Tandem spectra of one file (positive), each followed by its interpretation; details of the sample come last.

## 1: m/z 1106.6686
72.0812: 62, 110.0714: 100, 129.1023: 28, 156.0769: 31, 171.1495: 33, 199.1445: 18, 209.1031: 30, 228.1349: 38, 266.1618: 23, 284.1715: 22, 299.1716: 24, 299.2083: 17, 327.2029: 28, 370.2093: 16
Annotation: Low-mass fragments fit 171.1495 C9H19N2O+, 156.0769 C6H10N3O2+, 129.1023 C6H13N2O+, 110.0714 C5H8N3+, 72.0812 C4H10N+. Commonly read as 110.0714 (histidine immonium), though other structures fit. Elutes at 2.7 min.

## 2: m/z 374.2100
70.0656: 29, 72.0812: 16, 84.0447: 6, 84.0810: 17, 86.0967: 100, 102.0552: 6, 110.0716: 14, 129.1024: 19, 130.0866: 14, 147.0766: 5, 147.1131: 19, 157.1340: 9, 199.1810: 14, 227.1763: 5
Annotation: Low-mass fragments fit 157.1340 C8H17N2O+, 147.1131 C6H15N2O2+, 130.0866 C6H12NO2+, 129.1024 C6H13N2O+, 110.0716 C5H8N3+, 102.0552 C4H8NO2+, 86.0967 C5H12N+, 84.0810 C5H10N+, 84.0447 C4H6NO+, 72.0812 C4H10N+, 70.0656 C4H8N+. Commonly read as 86.0967 (leucine or isoleucine immonium), 84.0810 (lysine or pipecolate immonium), 70.0656 (proline immonium), though other structures fit. Elutes at 0.9 min.

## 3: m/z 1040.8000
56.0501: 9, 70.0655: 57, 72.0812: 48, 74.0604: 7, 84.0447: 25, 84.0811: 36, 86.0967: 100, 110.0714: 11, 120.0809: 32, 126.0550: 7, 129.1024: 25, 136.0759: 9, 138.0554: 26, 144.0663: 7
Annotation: Low-mass fragments fit 144.0663 C6H10NO3+, 138.0554 C7H8NO2+, 136.0759 C8H10NO+, 129.1024 C6H13N2O+, 120.0809 C8H10N+, 110.0714 C5H8N3+, 86.0967 C5H12N+, 84.0811 C5H10N+, 84.0447 C4H6NO+, 74.0604 C3H8NO+, 72.0812 C4H10N+, 70.0655 C4H8N+, 56.0501 C3H6N+. Commonly read as 120.0809 (phenylalanine immonium), 86.0967 (leucine or isoleucine immonium), 84.0811 (lysine or pipecolate immonium), though other structures fit. Elutes at 5.1 min.

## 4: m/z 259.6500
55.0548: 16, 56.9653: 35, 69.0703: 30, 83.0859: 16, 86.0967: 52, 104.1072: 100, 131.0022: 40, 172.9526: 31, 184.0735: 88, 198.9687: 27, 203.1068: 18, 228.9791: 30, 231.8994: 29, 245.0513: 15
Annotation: Low-mass fragments fit 55.0548 C4H7+. Elutes at 5.9 min.

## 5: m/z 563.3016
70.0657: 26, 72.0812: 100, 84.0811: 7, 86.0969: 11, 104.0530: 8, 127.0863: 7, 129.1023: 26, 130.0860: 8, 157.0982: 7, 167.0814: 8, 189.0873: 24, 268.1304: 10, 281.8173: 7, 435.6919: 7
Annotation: Low-mass fragments fit 129.1023 C6H13N2O+, 86.0969 C5H12N+, 84.0811 C5H10N+, 72.0812 C4H10N+, 70.0657 C4H8N+. Commonly read as 70.0657 (proline immonium), though other structures fit. Elutes at 1.1 min.

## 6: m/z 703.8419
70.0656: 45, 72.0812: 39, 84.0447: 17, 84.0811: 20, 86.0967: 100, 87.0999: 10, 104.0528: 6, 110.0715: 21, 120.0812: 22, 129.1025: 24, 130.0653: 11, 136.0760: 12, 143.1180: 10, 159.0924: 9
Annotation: Low-mass fragments fit 159.0924 C10H11N2+, 143.1180 C7H15N2O+, 136.0760 C8H10NO+, 130.0653 C9H8N+, 129.1025 C6H13N2O+, 120.0812 C8H10N+, 110.0715 C5H8N3+, 86.0967 C5H12N+, 84.0811 C5H10N+, 84.0447 C4H6NO+, 72.0812 C4H10N+, 70.0656 C4H8N+. Commonly read as 120.0812 (phenylalanine immonium), 110.0715 (histidine immonium), 86.0967 (leucine or isoleucine immonium), though other structures fit. Elutes at 4.2 min.

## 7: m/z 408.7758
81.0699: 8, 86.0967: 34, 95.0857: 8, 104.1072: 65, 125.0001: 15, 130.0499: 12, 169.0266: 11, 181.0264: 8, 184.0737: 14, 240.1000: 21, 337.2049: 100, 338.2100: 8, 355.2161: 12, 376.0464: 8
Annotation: Low-mass fragments fit 130.0499 C5H8NO3+, 104.1072 C5H14NO+, 95.0857 C7H11+, 86.0967 C5H12N+, 81.0699 C6H9+. Commonly read as 104.1072 (choline), though other structures fit. Elutes at 6.4 min.

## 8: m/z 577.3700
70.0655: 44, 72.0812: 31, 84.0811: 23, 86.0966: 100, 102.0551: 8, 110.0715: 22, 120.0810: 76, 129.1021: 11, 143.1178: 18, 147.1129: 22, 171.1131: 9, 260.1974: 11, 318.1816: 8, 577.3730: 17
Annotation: Low-mass fragments fit 171.1131 C8H15N2O2+, 147.1129 C6H15N2O2+, 120.0810 C8H10N+, 110.0715 C5H8N3+, 102.0551 C4H8NO2+, 86.0966 C5H12N+, 84.0811 C5H10N+, 72.0812 C4H10N+, 70.0655 C4H8N+. Commonly read as 120.0810 (phenylalanine immonium), 110.0715 (histidine immonium), 86.0966 (leucine or isoleucine immonium), though other structures fit. Elutes at 4.2 min.

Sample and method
Species: Mus musculus
Acquired on: Q Exactive
Study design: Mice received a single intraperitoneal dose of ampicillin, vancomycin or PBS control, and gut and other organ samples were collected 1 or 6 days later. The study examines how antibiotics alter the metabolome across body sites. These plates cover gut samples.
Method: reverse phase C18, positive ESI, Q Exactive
Extract: methanol-water (1:1)
Material: colon
Project: ABX 3D Mouse Plates 1-16
Accession: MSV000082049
